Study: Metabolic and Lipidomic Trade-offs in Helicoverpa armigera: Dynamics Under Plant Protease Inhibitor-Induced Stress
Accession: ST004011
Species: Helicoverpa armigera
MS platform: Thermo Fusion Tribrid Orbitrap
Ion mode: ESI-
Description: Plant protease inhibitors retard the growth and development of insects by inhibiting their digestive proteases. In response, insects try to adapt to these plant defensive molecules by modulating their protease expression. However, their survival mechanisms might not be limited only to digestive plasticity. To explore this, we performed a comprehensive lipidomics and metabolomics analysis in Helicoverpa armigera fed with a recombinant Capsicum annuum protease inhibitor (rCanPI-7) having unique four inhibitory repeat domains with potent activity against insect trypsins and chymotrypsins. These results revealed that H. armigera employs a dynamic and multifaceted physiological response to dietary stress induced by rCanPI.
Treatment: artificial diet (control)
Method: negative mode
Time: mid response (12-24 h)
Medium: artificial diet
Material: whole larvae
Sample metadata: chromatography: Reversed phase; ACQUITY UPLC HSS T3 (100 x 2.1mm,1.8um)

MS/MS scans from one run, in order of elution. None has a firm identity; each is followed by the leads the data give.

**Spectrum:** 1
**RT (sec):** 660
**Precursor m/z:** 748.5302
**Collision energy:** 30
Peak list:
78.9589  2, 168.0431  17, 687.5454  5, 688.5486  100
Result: Best ion formula, uncertain: C43H75NO7P-. The spectrum may be mixed.

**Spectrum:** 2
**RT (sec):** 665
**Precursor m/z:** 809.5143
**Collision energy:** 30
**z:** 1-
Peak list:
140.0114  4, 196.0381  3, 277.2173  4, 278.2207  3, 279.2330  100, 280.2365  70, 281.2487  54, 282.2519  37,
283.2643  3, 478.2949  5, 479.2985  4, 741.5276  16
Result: Best ion formula, uncertain: C42H79ClO10P-.
Peaks: m/z 279.2330 C18H31O2-; m/z 281.2487 C18H33O2-

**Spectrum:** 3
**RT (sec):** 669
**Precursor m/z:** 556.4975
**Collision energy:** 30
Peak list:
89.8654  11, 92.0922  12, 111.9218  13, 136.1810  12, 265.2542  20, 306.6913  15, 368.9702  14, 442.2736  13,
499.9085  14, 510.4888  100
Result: Likely the lipid Cer 32:0;O2 (C32H65NO3, [M+HCOO]-). This scan alone may not settle the call.
Peaks: m/z 265.2542 C18H33O-; m/z 510.4888 C32H64NO3- loss of CH2O2

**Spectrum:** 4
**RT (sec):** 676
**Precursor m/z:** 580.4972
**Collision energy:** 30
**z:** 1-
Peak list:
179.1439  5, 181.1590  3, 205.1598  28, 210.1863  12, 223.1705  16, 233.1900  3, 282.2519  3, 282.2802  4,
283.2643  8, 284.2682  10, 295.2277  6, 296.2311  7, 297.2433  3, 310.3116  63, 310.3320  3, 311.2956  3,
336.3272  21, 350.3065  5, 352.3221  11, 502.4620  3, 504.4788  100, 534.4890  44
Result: Best ion formula, uncertain: C35H66NO5-. Likely class: Fatty Acyls.
Peaks: m/z 179.1439 C12H19O-; m/z 205.1598 C14H21O-; m/z 210.1863 C13H24NO-; m/z 223.1705 C14H23O2-; m/z 282.2802 C18H36NO-; m/z 283.2643 C18H35O2-; m/z 295.2277 C18H31O3-; m/z 310.3116 C20H40NO-; m/z 336.3272 C22H42NO-; m/z 350.3065 C22H40NO2-; m/z 352.3221 C22H42NO2-; m/z 504.4788 C33H62NO2- loss of C2H4O3; m/z 534.4890 C34H64NO3- loss of CH2O2

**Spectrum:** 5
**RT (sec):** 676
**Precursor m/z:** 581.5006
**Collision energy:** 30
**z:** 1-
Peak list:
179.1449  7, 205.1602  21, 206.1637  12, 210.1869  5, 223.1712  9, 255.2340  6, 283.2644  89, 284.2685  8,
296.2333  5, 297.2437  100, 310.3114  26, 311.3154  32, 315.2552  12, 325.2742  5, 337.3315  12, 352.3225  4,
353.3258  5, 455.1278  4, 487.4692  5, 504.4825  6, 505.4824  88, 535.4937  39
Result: Best ion formula, uncertain: C35H66NO5-. What was isolated is the M+1 isotope of that ion.

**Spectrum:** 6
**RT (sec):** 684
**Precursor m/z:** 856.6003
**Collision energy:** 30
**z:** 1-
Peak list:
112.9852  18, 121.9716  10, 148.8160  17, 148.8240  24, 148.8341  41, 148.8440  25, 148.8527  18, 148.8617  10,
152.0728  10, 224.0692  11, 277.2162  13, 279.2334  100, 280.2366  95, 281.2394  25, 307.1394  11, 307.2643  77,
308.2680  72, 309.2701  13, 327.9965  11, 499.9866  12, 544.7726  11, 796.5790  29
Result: Ion formula C47H85NO10P-; adduct and structure open. What was isolated is the M+2 isotope of that ion.

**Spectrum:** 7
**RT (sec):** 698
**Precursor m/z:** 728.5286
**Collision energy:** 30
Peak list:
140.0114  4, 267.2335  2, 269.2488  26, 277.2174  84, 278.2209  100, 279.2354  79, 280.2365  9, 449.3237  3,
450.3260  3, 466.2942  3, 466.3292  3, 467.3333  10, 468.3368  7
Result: Ion formula C40H75NO8P-; adduct and structure open. This scan alone may not settle the call. The spectrum may be mixed.

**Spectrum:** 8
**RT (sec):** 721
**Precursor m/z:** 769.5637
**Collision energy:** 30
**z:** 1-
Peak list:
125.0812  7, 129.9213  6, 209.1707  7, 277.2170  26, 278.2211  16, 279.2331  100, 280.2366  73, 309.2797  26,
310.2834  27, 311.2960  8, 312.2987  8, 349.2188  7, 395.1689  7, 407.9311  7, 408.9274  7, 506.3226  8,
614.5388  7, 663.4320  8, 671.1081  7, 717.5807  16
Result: Likely the lipid PE 38:3 (C43H80NO8P, [M-H]-). What was isolated is the M+1 isotope of that ion.

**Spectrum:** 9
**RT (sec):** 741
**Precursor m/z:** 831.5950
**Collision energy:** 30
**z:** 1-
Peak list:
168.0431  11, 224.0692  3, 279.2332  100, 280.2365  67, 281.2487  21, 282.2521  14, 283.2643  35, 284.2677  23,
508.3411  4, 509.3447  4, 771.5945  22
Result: Lipid PC 36:2 (C44H84NO8P, [M+HCOO]-); chains and positions are not fixed. What was isolated is the M+1 isotope of that ion.

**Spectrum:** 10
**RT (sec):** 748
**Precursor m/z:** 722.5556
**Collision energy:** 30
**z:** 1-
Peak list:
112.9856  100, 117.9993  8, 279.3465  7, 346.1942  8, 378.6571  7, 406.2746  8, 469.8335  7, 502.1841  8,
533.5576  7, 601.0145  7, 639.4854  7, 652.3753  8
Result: Best ion formula, uncertain: C40H77NNaO8-. This ion alone may not settle the call.
Peaks: m/z 112.9856 C2H2NaO4-; m/z 639.4854 C37H67O8- loss of C3H10NNa

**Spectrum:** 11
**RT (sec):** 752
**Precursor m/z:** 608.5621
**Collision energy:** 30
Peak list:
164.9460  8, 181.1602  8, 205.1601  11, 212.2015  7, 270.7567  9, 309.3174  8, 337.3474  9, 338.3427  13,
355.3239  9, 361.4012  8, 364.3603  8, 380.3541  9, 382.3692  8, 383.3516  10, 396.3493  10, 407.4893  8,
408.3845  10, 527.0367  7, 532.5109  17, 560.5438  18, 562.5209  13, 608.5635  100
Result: A weak lead: Cer 38:1;O3, C38H75NO4, [M-H]-.
Peaks: m/z 181.1602 C12H21O-; m/z 205.1601 C14H21O-; m/z 212.2015 C13H26NO-; m/z 309.3174 C21H41O-; m/z 337.3474 C23H45O-; m/z 338.3427 C22H44NO-; m/z 364.3603 C24H46NO-; m/z 380.3541 C24H46NO2-; m/z 382.3692 C24H48NO2-; m/z 383.3516 C24H47O3-; m/z 396.3493 C24H46NO3-; m/z 408.3845 C26H50NO2-; m/z 532.5109 C35H66NO2- loss of C3H8O2; m/z 560.5438 C37H70NO2- loss of CH4O2; m/z 562.5209 C36H68NO3- loss of C2H6O; m/z 608.5635 precursor

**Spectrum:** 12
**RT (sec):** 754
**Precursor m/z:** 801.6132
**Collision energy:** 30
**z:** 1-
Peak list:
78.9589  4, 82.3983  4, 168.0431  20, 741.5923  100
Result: Ion C44H86N2O8P-, likely [M+HCOO]- of C43H85N2O6P; structure open. Likely class: Sphingolipids.
Peaks: m/z 78.9589 O3P-; m/z 168.0431 C4H11NO4P-; m/z 741.5923 C42H82N2O6P- loss of C2H4O2

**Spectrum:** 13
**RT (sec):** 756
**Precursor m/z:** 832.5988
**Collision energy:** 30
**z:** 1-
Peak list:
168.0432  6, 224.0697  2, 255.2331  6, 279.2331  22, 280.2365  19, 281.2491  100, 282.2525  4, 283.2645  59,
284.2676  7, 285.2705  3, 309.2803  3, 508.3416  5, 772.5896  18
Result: Likely the lipid PC 36:2 (C44H84NO8P, [M+HCOO]-). What was isolated is the M+2 isotope of that ion.

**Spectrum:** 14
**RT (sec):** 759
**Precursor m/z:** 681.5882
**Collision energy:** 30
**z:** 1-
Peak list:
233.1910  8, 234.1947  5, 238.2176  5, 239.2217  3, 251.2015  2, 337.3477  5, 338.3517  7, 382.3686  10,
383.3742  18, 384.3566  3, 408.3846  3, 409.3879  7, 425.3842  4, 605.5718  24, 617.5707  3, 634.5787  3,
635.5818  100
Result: Ion formula C41H78NO6-; adduct and structure open. What was isolated is the M+1 isotope of that ion.

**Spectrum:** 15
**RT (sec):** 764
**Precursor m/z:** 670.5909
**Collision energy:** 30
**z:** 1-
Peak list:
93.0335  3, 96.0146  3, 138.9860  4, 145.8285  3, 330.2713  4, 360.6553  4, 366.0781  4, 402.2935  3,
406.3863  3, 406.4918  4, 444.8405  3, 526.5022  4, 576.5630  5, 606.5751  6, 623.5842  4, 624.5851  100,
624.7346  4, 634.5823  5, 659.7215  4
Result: Likely inorganic or metal-containing ion.

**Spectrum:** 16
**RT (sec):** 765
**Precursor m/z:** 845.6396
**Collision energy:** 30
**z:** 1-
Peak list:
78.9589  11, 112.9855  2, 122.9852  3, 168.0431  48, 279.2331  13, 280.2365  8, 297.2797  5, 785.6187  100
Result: A weak lead: SM 40:2;O3, C45H89N2O7P, [M+HCOO]-.
Peaks: m/z 78.9589 O3P-; m/z 168.0431 C4H11NO4P-; m/z 279.2331 C18H31O2-; m/z 297.2797 C19H37O2-; m/z 785.6187 C44H86N2O7P- loss of C2H4O2

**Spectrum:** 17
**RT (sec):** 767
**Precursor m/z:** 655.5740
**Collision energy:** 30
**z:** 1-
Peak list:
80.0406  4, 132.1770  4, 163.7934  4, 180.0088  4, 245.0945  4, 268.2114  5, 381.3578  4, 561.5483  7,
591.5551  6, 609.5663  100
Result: Best ion formula, uncertain: C39H76NO6-. What was isolated is the M+1 isotope of that ion.

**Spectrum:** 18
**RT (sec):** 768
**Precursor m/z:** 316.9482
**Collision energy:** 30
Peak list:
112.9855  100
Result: Likely inorganic or metal-containing ion.

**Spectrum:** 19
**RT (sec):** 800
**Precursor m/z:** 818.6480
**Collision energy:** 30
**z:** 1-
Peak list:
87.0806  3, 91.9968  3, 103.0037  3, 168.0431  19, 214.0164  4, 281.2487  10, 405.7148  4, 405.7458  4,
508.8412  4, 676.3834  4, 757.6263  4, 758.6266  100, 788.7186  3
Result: Ion formula C45H90N2O8P-; adduct and structure open. What was isolated is the M+1 isotope of that ion.

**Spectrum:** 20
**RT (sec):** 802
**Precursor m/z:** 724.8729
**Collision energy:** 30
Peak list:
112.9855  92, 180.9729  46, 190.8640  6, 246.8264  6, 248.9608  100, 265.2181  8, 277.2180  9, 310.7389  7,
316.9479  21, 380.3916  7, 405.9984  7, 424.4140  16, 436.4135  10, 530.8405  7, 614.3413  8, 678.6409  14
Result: Probably not a sample metabolite as such: salt cluster ion, C11H7O18F6Na8-.

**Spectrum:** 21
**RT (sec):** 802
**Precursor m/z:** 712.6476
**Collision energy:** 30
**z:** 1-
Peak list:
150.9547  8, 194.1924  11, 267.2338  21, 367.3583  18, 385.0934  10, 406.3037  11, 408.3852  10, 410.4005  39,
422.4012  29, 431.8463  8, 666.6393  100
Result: Ion formula C43H86NO6-; adduct and structure open. Likely class: Sphingolipids. This scan alone may not settle the call.
Peaks: m/z 194.1924 C13H24N-; m/z 267.2338 C17H31O2-; m/z 367.3583 C24H47O2-; m/z 408.3852 C26H50NO2-; m/z 410.4005 C26H52NO2-; m/z 422.4012 C27H52NO2-; m/z 666.6393 C42H84NO4- loss of CH2O2

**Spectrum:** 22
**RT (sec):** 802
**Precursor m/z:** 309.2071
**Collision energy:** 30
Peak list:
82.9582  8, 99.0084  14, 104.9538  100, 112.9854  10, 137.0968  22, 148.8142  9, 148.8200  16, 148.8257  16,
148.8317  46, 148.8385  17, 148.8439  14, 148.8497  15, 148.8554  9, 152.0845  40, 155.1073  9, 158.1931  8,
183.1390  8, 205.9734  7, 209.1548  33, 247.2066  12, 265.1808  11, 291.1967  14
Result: Ion formula C18H29O4-; adduct and structure open. Some main peaks are unassigned, so the spectrum may be mixed.
